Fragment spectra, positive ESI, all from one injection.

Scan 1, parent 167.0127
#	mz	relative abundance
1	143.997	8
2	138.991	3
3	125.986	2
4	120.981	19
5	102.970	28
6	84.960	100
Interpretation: Likely inorganic or metal-containing ion. Observed at 0.9 min.

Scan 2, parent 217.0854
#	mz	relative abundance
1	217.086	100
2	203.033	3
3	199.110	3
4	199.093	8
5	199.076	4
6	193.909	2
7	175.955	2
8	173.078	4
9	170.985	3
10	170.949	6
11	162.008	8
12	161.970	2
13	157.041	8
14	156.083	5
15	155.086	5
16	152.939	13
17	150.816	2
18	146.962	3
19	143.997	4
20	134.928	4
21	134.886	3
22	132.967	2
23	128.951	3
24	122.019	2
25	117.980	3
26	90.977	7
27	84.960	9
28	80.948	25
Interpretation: Best ion formula, uncertain: C13H13O3+. May be an in-source fragment. Observed at 0.8 min.

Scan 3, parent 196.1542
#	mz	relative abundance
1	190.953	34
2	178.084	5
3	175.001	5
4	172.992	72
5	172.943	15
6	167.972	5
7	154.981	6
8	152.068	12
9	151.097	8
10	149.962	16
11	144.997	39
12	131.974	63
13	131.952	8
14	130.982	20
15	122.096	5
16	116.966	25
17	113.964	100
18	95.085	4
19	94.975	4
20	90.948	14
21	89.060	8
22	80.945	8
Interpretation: Likely inorganic or metal-containing ion. This scan alone may not settle the call. Observed at 0.9 min.

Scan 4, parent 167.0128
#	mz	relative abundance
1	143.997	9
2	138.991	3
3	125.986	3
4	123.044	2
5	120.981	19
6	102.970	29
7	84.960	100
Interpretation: Likely inorganic or metal-containing ion. Observed at 1.0 min.

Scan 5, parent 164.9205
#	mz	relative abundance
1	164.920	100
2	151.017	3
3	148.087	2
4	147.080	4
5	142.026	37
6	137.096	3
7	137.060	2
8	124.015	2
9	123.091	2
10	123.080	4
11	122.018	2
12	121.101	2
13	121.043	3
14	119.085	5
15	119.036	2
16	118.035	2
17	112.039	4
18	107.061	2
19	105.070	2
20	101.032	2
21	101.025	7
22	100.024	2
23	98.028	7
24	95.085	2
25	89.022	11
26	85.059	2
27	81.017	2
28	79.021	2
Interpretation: Unassigned. Observed at 0.8 min.

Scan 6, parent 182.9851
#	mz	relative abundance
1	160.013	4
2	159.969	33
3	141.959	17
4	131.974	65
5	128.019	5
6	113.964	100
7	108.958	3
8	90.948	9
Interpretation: Reads as iron adduct ion (FeC5H7N2O2+). This scan alone may not settle the call. Observed at 0.8 min.

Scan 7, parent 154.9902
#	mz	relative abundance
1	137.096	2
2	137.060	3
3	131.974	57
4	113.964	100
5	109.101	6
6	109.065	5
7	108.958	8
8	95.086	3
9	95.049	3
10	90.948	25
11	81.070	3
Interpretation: Reads as iron adduct ion (FeC4H7N2O+). Observed at 0.5 min.

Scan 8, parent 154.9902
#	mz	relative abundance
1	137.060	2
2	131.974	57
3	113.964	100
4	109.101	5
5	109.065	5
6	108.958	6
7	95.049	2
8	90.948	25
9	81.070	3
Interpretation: Reads as iron adduct ion (FeC4H7N2O+). Observed at 1.0 min.

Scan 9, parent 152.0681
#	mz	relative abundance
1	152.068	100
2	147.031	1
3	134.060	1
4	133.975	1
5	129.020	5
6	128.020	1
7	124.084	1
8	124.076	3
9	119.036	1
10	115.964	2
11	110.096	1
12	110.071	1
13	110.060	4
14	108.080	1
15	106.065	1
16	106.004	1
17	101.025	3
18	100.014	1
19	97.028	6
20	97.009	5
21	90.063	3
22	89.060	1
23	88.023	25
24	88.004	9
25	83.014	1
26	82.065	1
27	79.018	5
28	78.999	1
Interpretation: Ion formula C6H11NNaO2+; adduct and structure open. Another ion of the same compound would help confirm this. Observed at 0.8 min.

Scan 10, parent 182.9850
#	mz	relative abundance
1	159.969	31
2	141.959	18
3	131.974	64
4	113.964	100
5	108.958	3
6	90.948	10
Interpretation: Likely inorganic or metal-containing ion. Observed at 0.9 min.

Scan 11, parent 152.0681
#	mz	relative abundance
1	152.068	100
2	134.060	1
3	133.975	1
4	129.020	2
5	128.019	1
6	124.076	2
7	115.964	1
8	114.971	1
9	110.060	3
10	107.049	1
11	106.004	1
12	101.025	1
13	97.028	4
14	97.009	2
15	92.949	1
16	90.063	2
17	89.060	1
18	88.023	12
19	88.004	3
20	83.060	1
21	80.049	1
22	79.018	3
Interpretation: Ion formula C6H11NNaO2+; adduct and structure open. Another ion of the same compound would help confirm this. Observed at 0.9 min.

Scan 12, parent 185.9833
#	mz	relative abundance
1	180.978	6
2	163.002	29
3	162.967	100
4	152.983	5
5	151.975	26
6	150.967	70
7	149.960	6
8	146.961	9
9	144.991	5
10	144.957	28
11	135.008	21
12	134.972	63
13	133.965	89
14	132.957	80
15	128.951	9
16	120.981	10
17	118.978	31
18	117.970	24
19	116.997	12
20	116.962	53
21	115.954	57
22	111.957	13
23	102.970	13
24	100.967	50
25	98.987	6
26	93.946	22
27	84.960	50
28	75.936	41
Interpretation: Likely inorganic or metal-containing ion. Observed at 0.7 min.

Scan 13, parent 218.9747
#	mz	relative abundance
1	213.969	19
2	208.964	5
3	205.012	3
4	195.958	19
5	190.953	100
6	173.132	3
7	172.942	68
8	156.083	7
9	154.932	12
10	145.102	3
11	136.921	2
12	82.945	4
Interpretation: Likely inorganic or metal-containing ion. Observed at 0.8 min.

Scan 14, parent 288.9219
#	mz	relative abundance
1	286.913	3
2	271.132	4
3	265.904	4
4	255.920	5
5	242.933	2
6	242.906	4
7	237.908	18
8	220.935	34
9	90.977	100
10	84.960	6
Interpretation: Likely inorganic or metal-containing ion. Observed at 0.5 min.

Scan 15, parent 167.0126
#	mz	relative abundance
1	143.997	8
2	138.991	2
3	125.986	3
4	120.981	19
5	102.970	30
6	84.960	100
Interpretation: Likely inorganic or metal-containing ion. Observed at 0.6 min.

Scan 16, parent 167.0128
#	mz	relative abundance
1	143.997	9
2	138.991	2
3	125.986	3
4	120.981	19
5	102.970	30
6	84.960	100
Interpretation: Likely inorganic or metal-containing ion. Observed at 0.5 min.

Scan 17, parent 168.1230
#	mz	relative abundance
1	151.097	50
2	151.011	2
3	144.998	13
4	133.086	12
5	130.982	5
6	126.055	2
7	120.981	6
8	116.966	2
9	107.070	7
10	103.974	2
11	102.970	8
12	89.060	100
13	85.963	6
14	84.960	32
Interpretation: Likely Triethylene glycol, OCCOCCOCCO (C6H14O4, [M+NH4]+). Observed at 1.0 min.
Peaks:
89.060 C4H9O2+ (C2H9NO2 lost)
107.070 C4H11O3+ (C2H7NO lost)
133.086 C6H13O3+ (H2O + NH3 lost)
151.097 C6H15O4+ (NH3 lost)
Structure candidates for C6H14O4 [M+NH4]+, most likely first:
Triethylene glycol, OCCOCCOCCO: 81%
other: 19%

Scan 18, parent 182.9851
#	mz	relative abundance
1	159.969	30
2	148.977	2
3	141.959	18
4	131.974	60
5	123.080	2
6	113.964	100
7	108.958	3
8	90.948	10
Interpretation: Likely inorganic or metal-containing ion. Observed at 0.5 min.

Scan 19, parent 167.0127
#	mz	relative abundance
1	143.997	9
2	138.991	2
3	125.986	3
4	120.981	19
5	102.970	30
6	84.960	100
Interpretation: Likely inorganic or metal-containing ion. Observed at 0.8 min.

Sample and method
Source given for the study: environmental samples
Acquired on: Q Exactive
Sample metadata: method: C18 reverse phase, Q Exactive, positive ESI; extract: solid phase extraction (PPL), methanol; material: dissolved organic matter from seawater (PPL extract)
Title: Lab ETNP 2017 and 2018
Tags: DOM, marine metabolomes
MassIVE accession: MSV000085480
